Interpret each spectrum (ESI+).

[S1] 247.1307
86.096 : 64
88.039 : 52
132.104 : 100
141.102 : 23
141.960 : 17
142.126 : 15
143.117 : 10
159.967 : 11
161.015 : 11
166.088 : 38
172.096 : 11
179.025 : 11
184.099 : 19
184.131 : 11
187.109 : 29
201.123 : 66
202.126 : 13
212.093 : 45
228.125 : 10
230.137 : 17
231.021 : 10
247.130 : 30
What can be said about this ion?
Likely formula C10H18N2O5 ([M+H]+, ion C10H19N2O5+). Observed at 1.4 min.

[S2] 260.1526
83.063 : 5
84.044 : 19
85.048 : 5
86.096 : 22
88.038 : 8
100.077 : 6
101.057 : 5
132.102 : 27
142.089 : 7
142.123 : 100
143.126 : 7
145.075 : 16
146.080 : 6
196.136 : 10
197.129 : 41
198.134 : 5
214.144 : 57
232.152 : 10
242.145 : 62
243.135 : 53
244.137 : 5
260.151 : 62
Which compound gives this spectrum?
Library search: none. No confident formula. Neutral losses: CH2O2 + H2O to 196.136. Low-mass fragments fit 142.123 C8H16NO+, 86.096 C5H12N+, 84.044 C4H6NO+. Often a marker: 86.096 (leucine or isoleucine immonium), 84.044 (glutamate or glutamine fragment); isomers are possible. Observed at 1.4 min.

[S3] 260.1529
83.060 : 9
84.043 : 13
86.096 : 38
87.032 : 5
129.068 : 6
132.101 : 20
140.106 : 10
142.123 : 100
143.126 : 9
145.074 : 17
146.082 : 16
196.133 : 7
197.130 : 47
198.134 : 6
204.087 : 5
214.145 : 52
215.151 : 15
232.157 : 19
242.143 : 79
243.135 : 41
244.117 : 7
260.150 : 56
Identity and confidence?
Best ion formula, uncertain: C12H22NO5+. Observed at 1.4 min.

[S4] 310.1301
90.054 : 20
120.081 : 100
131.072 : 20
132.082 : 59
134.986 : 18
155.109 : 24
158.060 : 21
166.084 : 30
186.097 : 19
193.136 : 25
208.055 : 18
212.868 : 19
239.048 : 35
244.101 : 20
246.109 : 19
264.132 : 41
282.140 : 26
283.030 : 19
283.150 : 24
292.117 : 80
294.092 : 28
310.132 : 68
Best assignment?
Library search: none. No confident formula. Low-mass fragments fit 120.081 C8H10N+. Often a marker: 120.081 (phenylalanine immonium); isomers are possible. Observed at 1.4 min.

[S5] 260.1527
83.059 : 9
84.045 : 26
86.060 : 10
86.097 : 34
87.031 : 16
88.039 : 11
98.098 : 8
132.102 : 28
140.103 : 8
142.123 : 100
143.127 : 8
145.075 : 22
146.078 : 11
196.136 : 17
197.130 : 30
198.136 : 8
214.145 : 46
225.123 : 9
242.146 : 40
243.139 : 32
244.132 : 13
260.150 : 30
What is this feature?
Best ion formula, uncertain: C12H22NO5+. Confidence 0.73. Observed at 1.4 min.
Fragment ions: m/z 260.150 C12H22NO5+ (precursor); m/z 214.145 C11H20NO3+ (loss of CH2O2); m/z 142.123 C8H16NO+; m/z 132.102 C6H14NO2+; m/z 88.039 C3H6NO2+; m/z 86.097 C5H12N+; m/z 86.060 C4H8NO+; m/z 84.045 C4H6NO+

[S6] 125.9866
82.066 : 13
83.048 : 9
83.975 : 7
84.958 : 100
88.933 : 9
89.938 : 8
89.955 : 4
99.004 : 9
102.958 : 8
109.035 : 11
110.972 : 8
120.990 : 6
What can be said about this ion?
Reads as inorganic or metal-containing ion. Confidence 0.65. Observed at 1.4 min.

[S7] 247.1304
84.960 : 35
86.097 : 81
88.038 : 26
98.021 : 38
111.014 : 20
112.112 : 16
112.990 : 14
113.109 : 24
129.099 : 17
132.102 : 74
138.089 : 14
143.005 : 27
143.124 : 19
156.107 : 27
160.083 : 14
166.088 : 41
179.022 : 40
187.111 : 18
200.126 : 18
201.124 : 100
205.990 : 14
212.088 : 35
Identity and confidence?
Likely formula C10H18N2O5 ([M+H]+, ion C10H19N2O5+). Observed at 1.4 min.

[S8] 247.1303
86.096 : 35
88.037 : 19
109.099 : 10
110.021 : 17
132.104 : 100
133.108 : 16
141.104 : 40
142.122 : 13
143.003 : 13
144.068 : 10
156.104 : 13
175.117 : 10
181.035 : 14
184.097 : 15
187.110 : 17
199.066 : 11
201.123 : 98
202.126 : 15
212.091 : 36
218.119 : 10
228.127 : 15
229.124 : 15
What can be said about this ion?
Ion formula C10H19N2O5+; adduct and structure open. Observed at 1.5 min.

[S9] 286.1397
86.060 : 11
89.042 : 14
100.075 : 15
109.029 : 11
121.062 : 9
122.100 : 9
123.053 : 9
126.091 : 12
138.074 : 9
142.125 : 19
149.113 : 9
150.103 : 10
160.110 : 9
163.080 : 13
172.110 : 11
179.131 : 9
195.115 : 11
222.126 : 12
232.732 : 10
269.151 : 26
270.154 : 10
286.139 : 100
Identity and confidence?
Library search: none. No confident formula. Low-mass fragments fit 109.029 C6H5O2+, 86.060 C4H8NO+. Observed at 1.4 min.

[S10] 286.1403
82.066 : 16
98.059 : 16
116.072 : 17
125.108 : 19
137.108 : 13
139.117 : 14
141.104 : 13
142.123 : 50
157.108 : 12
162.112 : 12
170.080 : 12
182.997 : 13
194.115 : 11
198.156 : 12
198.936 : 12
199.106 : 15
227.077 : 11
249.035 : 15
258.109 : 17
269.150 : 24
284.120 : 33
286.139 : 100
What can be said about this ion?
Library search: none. No confident formula. Neutral losses: C2H4 to 258.109. Low-mass fragments fit 157.108 C6H13N4O+, 142.123 C8H16NO+, 137.108 C8H13N2+, 125.108 C7H13N2+. Observed at 1.4 min.

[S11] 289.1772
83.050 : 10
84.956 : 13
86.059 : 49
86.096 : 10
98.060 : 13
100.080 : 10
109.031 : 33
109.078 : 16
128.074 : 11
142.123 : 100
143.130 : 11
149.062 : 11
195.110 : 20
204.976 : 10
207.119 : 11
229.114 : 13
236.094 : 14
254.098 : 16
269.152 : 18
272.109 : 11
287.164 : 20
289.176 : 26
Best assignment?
Best ion formula, uncertain: C13H25N2O5+. This scan alone may not settle the call. Observed at 1.4 min.

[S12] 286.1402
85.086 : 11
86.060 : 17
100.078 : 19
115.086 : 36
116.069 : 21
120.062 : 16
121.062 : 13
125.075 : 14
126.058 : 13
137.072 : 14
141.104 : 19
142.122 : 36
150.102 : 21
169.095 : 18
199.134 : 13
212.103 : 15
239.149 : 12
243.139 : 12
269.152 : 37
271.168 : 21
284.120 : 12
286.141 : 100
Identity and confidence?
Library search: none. No confident formula. Low-mass fragments fit 115.086 C5H11N2O+, 86.060 C4H8NO+. Observed at 1.4 min.

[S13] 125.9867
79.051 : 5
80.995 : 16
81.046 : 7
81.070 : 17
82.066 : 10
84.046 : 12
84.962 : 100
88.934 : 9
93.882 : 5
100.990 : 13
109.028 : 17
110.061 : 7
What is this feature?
Reads as inorganic or metal-containing ion. Confidence 0.80. Observed at 1.4 min.

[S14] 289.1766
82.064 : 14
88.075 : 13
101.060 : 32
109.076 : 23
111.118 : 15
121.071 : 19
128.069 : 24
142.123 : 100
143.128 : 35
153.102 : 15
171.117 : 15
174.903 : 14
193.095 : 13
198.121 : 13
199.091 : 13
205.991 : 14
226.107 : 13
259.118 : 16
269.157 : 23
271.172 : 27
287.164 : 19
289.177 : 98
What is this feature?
Best ion formula, uncertain: C13H25N2O5+. This scan alone may not settle the call. Observed at 1.4 min.

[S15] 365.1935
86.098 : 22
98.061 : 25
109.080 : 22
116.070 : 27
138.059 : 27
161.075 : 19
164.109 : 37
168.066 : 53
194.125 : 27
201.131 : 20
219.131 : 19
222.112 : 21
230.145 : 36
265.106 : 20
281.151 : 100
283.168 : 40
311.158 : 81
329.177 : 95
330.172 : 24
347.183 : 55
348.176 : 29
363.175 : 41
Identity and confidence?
Best ion formula, uncertain: C15H29N2O8+. Observed at 1.4 min.

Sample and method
Source: Homo sapiens
Mass spectrometer: maXis
Run details: material: stool; clinical group: rotavirus vaccine responder; extract: 90% ethanol; cesarean delivery: No; treatment: antibiotic use: <1 month
Title: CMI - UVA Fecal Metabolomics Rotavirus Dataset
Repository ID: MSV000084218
